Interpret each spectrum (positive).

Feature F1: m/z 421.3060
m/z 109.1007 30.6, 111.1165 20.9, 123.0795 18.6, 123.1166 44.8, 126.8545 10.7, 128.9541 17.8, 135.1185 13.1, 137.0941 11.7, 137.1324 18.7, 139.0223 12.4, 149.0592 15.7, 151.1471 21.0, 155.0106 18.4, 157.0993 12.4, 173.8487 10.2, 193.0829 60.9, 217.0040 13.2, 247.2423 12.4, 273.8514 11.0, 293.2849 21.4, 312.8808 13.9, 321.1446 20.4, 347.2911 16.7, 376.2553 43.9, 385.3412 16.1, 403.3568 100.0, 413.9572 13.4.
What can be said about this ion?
Small ions: 151.1471 C11H19+, 137.1324 C10H17+, 123.1166 C9H15+, 111.1165 C8H15+, 109.1007 C8H13+. RT = 1594 s

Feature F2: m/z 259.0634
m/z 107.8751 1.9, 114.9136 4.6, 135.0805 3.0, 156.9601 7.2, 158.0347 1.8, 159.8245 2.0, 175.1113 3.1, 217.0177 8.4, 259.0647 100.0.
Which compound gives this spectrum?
Precursor loses C3H6 to 217.0177. Small ions: 135.0805 C9H11O+. RT = 1550 s

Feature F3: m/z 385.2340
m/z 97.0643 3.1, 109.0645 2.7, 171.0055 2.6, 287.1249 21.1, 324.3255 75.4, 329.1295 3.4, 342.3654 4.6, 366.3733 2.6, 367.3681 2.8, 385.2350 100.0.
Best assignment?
Ion C22H34NaO4+, likely [M+Na]+ of C22H34O4; structure open. RT = 1575 s

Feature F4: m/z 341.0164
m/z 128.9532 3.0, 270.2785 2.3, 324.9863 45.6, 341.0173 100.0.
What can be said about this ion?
Formula candidates: C14H14ClN2O2S2+, score 0.47. RT = 1637 s

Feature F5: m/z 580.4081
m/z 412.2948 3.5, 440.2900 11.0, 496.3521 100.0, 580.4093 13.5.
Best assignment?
Best ion formula, uncertain: C35H54N3O4+. RT = 1598 s.
Peak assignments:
440.2900 = C26H38N3O3+ (C9H16O lost)
496.3521 = C30H46N3O3+ (C5H8O lost)
580.4093 = C35H54N3O4+ (precursor)

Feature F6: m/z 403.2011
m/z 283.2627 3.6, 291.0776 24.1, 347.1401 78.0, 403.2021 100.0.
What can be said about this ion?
Best ion formula, uncertain: C23H32O4P+. RT = 1610 s.
Chance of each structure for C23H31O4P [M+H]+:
Cc1cc2c(c(C(C)(C)C)c1)OP(=O)(O)Oc1c(cc(C)cc1C(C)(C)C)C2: 0.46
not listed: 0.54
Peak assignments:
291.0776 = C15H16O4P+ (C8H16 lost)
347.1401 = C19H24O4P+ (C4H8 lost)
403.2021 = C23H32O4P+ (precursor)

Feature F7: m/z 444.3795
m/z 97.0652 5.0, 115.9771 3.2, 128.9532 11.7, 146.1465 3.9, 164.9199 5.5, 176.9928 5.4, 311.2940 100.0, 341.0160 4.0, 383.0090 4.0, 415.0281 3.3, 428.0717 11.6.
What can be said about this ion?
Small ions: 97.0652 C6H9O+. Formula candidates: C29H50NO2+, score 0.23. RT = 1572 s

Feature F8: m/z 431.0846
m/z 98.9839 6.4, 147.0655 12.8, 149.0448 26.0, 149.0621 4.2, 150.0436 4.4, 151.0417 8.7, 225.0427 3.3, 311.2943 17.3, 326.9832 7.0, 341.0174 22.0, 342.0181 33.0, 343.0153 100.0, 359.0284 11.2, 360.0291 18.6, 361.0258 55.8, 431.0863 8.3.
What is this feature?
Reads as metal adduct ion. RT = 1638 s

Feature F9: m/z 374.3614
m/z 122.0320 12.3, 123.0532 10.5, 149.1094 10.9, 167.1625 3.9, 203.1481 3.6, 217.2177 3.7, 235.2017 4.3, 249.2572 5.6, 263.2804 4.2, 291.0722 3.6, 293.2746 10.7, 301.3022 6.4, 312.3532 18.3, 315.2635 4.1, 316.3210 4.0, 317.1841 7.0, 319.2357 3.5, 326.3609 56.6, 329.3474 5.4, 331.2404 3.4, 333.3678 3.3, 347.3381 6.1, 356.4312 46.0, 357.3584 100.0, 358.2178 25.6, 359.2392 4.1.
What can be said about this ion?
Best ion formula, uncertain: C22H48NO3+. RT = 1557 s

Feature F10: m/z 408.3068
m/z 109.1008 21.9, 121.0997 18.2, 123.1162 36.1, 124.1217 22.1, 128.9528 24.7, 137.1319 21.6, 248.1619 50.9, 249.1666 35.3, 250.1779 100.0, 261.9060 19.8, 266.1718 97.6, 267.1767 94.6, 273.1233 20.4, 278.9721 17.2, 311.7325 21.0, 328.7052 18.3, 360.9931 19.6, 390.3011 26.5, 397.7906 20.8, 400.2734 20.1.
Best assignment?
Small ions: 137.1319 C10H17+, 123.1162 C9H15+, 109.1008 C8H13+. RT = 1580 s

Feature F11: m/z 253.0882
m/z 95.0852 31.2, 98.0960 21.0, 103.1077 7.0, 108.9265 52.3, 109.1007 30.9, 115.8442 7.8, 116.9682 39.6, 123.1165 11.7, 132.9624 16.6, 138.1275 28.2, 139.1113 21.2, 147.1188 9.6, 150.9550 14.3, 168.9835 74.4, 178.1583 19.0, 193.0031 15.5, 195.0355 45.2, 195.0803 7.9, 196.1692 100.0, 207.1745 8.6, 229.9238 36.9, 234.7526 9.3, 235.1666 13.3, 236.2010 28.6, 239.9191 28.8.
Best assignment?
Small ions: 123.1165 C9H15+, 109.1007 C8H13+, 95.0852 C7H11+. RT = 1578 s

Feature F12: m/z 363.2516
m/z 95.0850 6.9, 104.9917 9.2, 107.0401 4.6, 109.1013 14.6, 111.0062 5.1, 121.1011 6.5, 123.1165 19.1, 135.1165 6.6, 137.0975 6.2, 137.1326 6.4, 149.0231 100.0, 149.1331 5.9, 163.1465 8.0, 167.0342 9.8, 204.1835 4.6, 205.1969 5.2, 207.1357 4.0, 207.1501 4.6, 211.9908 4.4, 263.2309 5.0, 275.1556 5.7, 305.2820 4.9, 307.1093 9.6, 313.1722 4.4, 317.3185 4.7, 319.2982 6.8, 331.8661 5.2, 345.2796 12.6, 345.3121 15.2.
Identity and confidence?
[M+H]+ of C22H34O4; a weak lead is Diheptyl phthalate, CCCCCCCOC(=O)c1ccccc1C(=O)OCCCCCCC or something close to it. Likely class: Benzene and substituted derivatives. A better scan would help confirm this. RT = 1568 s.
Chance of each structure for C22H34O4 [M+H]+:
Diheptyl phthalate, CCCCCCCOC(=O)c1ccccc1C(=O)OCCCCCCC: 0.28
Diisoheptyl phthalate, CC(C)CCCCOC(=O)c1ccccc1C(=O)OCCCCC(C)C: 0.07
not listed: 0.65
Peak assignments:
95.0850 = C7H11+
109.1013 = C8H13+
121.1011 = C9H13+
123.1165 = C9H15+
135.1165 = C10H15+
137.1326 = C10H17+
149.0231 = C8H5O3+
149.1331 = C11H17+
167.0342 = C8H7O4+ (C14H28 lost)

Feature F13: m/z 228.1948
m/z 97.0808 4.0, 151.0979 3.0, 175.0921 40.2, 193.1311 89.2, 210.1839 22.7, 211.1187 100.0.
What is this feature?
Best ion formula, uncertain: C13H26NO2+. Much of the strong signal is not assigned to this ion. RT = 1598 s

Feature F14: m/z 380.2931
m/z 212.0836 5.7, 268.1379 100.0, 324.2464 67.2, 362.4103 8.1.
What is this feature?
The ion is C26H38NO+. A better scan would help confirm this. RT = 1627 s

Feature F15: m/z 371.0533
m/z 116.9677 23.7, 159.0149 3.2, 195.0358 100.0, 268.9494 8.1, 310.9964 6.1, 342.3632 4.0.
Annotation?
Reads as metal adduct ion. RT = 1557 s

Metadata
Sample origin: Homo sapiens
Mass spectrometer: LTQ Orbitrap Velos
Sample: time: 0 hours; treatment: MERS-CoV expressing RFP infection; method: lipidomics, positive mode; material: Calu-3 2B4 cells
Data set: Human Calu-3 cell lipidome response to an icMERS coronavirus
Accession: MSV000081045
